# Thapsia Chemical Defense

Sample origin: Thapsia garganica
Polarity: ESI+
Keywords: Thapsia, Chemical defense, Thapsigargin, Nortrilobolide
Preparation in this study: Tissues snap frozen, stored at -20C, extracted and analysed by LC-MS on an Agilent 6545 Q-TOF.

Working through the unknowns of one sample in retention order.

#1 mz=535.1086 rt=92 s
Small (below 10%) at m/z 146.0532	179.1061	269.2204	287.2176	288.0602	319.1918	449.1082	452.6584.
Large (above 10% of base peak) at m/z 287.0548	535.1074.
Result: Likely formula C24H22O14 ([M+H]+, ion C24H23O14+).
Possible structures (probability): Luteolin 7-O-(6''-malonylglucoside), O=C(O)CC(=O)OCC1OC(Oc2cc(O)c3c(=O)cc(-c4ccc(O)c(O)c4)oc3c2)C(O)C(O)C1O as [M+H]+, p=0.10; O=C(O)CC(=O)OCC1OC(Oc2cc3c(O)cc(O)cc3[o+]c2-c2ccc(O)c(O)c2)C(O)C(O)C1O as [M]+, p=0.08; none of these, p=0.82

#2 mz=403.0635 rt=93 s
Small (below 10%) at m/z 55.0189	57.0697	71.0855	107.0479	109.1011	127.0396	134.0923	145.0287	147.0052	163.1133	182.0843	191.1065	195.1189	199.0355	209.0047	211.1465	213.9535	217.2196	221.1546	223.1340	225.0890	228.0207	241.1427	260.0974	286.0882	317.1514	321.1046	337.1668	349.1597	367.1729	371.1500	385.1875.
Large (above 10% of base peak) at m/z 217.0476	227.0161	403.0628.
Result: Likely formula C17H16O10 ([M+Na]+, ion C17H16NaO10+). This scan alone may not settle the call.

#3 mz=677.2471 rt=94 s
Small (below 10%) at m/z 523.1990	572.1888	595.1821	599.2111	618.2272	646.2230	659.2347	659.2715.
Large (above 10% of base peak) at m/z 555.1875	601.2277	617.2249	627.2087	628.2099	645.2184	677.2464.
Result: Mass differences fit CH4O to 645.2184, C2H4O2 to 617.2249. Formula candidates: C33H41O15+ 0.45.

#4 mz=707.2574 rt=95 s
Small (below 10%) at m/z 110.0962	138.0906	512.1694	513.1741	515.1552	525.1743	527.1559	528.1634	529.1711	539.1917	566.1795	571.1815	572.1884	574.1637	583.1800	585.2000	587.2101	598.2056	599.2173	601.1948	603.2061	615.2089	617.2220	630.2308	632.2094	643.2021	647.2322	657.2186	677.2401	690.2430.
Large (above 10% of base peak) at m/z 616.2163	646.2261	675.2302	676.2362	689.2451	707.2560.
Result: Mass differences fit H2O to 689.2451, CH4O to 675.2302.

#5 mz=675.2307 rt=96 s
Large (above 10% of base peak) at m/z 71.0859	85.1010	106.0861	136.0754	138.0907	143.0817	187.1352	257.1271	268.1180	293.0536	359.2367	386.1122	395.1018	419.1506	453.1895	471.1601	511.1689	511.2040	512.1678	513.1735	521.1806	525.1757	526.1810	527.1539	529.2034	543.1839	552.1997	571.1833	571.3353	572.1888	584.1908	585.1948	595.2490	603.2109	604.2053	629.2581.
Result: Mass differences fit C5H8O4 to 543.1839. Small ions: 106.0861 C4H12NO2+, 85.1010 C6H13+, 71.0859 C5H11+.

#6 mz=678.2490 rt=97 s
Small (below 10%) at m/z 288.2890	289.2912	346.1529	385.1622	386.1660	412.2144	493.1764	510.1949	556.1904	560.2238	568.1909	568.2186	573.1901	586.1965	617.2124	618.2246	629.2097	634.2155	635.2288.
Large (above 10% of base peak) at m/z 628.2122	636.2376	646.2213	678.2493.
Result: Mass differences fit CH4O to 646.2213, C2H2O to 636.2376, C2H4O2 to 618.2246.

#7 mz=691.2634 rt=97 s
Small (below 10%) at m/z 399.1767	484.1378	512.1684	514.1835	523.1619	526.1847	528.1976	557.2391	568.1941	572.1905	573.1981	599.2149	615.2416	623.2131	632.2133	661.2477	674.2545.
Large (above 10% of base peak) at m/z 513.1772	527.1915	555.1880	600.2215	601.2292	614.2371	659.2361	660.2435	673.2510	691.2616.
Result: Mass differences fit H2O to 673.2510, CH4O to 659.2361. Formula candidates: C38H40N2NaO9+ 0.53; C40H39N2O9+ 0.19; C31H47O15S+ 0.16. If right, neutral C38H40N2O9, [M+Na]+.

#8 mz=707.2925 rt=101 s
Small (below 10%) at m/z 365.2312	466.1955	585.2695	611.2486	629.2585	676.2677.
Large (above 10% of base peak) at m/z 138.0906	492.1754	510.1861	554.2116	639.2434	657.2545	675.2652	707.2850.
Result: Mass differences fit CH4O to 675.2652. Fragment formulas: 675.2652 C35H39N4O10+, 657.2545 C35H37N4O9+, 138.0906 C8H12NO+. Ion formula probably C36H43N4O11+.

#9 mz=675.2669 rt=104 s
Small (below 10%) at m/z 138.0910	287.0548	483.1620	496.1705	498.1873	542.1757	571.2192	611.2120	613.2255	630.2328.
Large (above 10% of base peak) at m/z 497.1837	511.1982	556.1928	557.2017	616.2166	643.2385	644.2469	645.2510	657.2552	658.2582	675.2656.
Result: Mass differences fit H2O to 657.2552, CH4O to 643.2385. Formula candidates: C34H43O14+ 0.60. If right, neutral C34H42O14, [M+H]+. If C34H43O14+: peaks explained: 657.2552 C34H41O13+, 643.2385 C33H39O13+.

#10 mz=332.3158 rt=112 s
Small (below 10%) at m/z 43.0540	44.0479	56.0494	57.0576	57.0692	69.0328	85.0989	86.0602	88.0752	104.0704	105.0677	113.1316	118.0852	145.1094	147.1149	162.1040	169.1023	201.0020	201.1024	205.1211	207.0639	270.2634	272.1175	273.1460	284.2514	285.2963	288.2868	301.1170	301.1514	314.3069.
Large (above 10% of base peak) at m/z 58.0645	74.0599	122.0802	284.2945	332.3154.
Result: Peaks explained: 284.2945 C18H38NO+, 122.0802 C4H12NO3+. Ion formula probably C19H42NO3+.

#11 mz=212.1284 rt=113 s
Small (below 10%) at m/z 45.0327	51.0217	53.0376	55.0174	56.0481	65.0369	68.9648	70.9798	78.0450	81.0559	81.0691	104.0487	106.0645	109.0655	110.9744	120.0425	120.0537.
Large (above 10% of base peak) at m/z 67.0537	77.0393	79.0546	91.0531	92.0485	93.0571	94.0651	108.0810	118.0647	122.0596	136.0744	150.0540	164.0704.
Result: Fragment formulas: 150.0540 C8H8NO2+, 122.0596 C7H8NO+, 94.0651 C6H8N+. Likely formula C11H17NO3 ([M+H]+, ion C11H18NO3+).

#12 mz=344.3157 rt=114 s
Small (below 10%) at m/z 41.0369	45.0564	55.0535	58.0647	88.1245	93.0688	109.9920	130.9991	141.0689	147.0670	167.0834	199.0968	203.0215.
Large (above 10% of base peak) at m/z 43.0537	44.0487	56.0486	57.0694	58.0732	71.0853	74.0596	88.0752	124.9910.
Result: Fragments: 88.0752 C4H10NO+, 74.0596 C3H8NO+, 57.0694 C4H9+, 43.0537 C3H7+. Likely formula C20H41NO3 ([M+H]+, ion C20H42NO3+).

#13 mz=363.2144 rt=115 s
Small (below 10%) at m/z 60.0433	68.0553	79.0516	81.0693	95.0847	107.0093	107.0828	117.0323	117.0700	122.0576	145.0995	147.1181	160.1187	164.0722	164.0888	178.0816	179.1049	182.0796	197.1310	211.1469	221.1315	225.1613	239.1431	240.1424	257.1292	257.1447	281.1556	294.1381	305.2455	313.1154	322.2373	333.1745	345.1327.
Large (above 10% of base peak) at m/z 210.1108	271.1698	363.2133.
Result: Ion formula probably C19H32NaO5+. Another ion of the same compound would help confirm this.

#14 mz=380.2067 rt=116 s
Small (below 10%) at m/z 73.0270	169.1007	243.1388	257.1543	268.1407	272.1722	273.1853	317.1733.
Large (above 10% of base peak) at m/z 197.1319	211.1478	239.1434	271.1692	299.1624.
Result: Peaks explained: 299.1624 C19H23O3+, 271.1692 C18H23O2+, 239.1434 C17H19O+, 211.1478 C16H19+, 197.1319 C15H17+, 169.1007 C13H13+. Likely formula C20H26O6 ([M+NH4]+, ion C20H30NO6+).

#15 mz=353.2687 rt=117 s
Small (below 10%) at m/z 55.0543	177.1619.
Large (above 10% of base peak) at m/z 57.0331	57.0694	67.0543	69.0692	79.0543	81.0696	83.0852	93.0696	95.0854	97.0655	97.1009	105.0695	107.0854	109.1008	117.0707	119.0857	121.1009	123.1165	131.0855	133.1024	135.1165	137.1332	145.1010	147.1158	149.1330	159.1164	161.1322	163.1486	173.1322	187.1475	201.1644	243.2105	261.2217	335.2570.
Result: Mass differences fit H2O to 335.2570. Fragment formulas: 261.2217 C18H29O+, 109.1008 C8H13+, 81.0696 C6H9+. A weak lead: MG 18:3, C21H36O4, [M+H]+.

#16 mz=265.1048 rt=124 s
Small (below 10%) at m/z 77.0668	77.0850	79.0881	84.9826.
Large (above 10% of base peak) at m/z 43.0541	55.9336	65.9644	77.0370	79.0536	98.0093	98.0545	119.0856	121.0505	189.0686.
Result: Ion formula probably C12H18NaO5+. This scan alone may not settle the call.
